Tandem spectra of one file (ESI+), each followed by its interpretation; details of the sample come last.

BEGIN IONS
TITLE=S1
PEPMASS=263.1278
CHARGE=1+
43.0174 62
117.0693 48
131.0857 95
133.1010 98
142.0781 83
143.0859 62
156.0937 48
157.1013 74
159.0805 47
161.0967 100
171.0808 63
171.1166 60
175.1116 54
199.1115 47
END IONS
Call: C15H19O4+; most likely C15H18O4 as [M+H]+. No structure assigned. Retention time: 0.7 min.
Peaks:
  43.0174 C2H3O+
  117.0693 C9H9+
  131.0857 C10H11+
  133.1010 C10H13+
  142.0781 C11H10+•
  143.0859 C11H11+
  156.0937 C12H12+•
  157.1013 C12H13+
  159.0805 C11H11O+
  171.0808 C12H11O+
  171.1166 C13H15+
  175.1116 C12H15O+
  199.1115 C14H15O+

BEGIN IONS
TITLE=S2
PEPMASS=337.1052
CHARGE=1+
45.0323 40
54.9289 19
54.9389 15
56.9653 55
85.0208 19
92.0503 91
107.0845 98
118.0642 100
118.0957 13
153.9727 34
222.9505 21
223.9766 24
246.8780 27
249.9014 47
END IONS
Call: Small ions: 118.0642 C8H8N+, 107.0845 C8H11+, 92.0503 C6H6N+, 45.0323 C2H5O+. Retention time: 0.8 min.

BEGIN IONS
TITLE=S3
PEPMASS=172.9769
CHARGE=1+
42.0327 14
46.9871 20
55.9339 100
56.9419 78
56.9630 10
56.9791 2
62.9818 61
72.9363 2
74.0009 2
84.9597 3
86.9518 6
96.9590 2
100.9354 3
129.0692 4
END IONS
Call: Reads as inorganic or metal-containing ion. Retention time: 0.3 min.

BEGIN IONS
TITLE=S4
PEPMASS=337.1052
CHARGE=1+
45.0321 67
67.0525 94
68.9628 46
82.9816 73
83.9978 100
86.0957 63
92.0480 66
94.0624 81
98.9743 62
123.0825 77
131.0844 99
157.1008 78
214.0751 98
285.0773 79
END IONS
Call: Small ions: 157.1008 C12H13+, 131.0844 C10H11+, 86.0957 C5H12N+, 45.0321 C2H5O+. Retention time: 0.7 min.

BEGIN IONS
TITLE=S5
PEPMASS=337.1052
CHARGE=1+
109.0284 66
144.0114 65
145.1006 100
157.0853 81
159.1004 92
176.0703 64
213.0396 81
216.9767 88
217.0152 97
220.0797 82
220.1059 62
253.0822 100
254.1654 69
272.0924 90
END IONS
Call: Small ions: 145.1006 C11H13+. Retention time: 0.8 min.

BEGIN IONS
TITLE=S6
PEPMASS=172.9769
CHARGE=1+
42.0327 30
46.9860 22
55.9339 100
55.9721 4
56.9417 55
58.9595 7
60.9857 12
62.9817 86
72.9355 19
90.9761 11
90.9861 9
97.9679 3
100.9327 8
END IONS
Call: Reads as inorganic or metal-containing ion. Retention time: 0.4 min.

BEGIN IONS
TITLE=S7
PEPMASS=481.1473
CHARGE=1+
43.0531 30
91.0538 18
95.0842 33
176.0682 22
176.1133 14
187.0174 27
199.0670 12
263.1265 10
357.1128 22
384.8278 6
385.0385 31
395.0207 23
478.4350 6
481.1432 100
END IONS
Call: C21H30KO10+; most likely C21H30O10 as [M+K]+. No structure assigned. This ion alone may not settle the call. Retention time: 0.8 min.
Peaks:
  43.0531 C3H7+
  91.0538 C7H7+
  95.0842 C7H11+
  263.1265 C15H19O4+
  481.1432 C21H30KO10+ precursor

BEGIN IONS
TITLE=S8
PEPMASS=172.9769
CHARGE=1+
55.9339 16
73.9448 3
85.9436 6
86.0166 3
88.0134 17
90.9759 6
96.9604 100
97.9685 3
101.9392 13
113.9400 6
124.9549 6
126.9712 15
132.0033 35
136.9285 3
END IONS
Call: Reads as inorganic or metal-containing ion. Retention time: 0.4 min.

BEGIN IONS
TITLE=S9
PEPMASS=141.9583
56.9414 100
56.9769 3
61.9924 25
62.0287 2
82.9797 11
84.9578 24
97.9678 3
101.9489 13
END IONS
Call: Reads as inorganic or metal-containing ion. A better scan would help confirm this. Retention time: 0.3 min.

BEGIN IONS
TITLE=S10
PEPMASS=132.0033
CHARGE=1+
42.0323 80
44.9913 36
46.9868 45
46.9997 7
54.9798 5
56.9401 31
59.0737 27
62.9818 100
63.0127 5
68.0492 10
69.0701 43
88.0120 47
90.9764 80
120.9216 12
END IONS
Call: Reads as inorganic or metal-containing ion. Retention time: 0.3 min.

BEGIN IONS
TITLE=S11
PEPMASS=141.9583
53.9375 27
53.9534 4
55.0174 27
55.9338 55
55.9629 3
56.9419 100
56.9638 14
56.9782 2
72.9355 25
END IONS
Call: Reads as inorganic or metal-containing ion. Retention time: 0.3 min.

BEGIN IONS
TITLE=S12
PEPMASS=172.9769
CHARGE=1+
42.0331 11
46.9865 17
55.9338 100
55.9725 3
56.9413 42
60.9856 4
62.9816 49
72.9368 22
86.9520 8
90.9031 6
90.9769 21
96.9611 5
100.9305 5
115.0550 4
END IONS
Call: Reads as inorganic or metal-containing ion. Retention time: 0.2 min.

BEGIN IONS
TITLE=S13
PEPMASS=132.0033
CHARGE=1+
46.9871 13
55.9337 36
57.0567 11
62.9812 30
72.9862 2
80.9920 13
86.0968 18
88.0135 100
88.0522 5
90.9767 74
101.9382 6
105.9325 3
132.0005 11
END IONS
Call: Probably not a sample metabolite as such: salt cluster ion, C3H4NO2Na2+. A better scan would help confirm this. Retention time: 0.4 min.

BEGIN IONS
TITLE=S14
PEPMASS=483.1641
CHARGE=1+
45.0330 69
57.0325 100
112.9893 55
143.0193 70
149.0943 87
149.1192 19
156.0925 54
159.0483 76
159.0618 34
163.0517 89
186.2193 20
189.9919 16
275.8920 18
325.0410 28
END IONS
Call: Small ions: 57.0325 C3H5O+, 45.0330 C2H5O+. Retention time: 0.7 min.

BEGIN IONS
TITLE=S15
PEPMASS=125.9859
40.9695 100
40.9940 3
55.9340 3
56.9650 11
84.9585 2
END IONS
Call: Reads as inorganic or metal-containing ion. Retention time: 0.3 min.

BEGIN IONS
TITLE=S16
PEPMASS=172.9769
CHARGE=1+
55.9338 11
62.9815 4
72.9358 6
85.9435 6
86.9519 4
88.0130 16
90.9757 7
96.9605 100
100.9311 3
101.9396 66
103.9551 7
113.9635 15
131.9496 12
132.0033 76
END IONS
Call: Reads as inorganic or metal-containing ion. Retention time: 0.3 min.

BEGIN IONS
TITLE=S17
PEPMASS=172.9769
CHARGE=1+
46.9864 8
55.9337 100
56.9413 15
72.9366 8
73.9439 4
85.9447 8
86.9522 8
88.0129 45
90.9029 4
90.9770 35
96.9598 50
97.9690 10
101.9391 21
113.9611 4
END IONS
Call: Reads as inorganic or metal-containing ion. Retention time: 0.4 min.

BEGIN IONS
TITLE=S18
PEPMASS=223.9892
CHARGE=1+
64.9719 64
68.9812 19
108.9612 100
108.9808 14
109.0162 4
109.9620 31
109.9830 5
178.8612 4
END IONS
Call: Reads as inorganic or metal-containing ion. Retention time: 0.4 min.

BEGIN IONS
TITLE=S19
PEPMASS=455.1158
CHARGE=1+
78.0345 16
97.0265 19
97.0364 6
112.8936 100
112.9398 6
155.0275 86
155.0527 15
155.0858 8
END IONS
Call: Small ions: 155.0858 C12H11+, 78.0345 C5H4N+. Retention time: 0.5 min.

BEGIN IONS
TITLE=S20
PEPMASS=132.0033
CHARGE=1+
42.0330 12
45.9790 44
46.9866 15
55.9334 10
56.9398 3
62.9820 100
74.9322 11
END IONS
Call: Reads as inorganic or metal-containing ion. Retention time: 0.3 min.

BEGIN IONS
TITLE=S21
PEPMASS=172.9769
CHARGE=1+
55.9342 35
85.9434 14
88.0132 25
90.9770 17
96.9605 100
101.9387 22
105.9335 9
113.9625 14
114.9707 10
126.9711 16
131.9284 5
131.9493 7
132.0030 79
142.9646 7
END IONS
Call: Reads as inorganic or metal-containing ion. Retention time: 0.4 min.

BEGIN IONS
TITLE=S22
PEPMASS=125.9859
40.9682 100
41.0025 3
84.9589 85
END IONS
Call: Reads as inorganic or metal-containing ion. A better scan would help confirm this. Retention time: 0.4 min.

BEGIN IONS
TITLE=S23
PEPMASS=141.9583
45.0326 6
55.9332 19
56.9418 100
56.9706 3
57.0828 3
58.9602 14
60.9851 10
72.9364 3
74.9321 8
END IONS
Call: Reads as inorganic or metal-containing ion. Retention time: 0.4 min.

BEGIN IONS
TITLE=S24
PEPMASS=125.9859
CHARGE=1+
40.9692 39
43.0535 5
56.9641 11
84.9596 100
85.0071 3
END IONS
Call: Reads as inorganic or metal-containing ion. Retention time: 0.3 min.

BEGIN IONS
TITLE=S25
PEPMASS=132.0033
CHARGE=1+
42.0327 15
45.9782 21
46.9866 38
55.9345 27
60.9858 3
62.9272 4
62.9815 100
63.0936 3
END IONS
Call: Reads as inorganic or metal-containing ion. Retention time: 0.4 min.

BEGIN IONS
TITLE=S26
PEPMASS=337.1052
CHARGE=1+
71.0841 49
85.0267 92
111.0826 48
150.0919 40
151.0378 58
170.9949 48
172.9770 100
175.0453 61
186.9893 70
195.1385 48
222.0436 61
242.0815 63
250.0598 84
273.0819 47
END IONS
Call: Small ions: 150.0919 C9H12NO+, 71.0841 C5H11+. Retention time: 0.7 min.

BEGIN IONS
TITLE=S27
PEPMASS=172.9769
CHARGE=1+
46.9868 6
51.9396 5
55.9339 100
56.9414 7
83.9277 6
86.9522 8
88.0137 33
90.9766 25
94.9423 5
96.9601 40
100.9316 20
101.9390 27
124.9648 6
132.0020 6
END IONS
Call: Reads as inorganic or metal-containing ion. Retention time: 0.4 min.

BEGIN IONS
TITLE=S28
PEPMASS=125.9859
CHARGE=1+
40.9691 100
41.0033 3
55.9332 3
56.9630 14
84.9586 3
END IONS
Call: Reads as inorganic or metal-containing ion. Retention time: 0.3 min.

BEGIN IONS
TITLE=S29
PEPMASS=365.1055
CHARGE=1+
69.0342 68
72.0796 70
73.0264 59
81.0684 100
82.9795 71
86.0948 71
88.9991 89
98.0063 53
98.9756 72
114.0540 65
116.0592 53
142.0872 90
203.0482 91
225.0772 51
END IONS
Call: Small ions: 114.0540 C5H8NO2+, 72.0796 C4H10N+, 69.0342 C4H5O+. Retention time: 0.6 min.

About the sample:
Organism: Thapsia garganica
Preparation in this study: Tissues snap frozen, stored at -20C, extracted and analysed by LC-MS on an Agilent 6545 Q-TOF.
Dataset: Thapsia Chemical Defense
Keywords: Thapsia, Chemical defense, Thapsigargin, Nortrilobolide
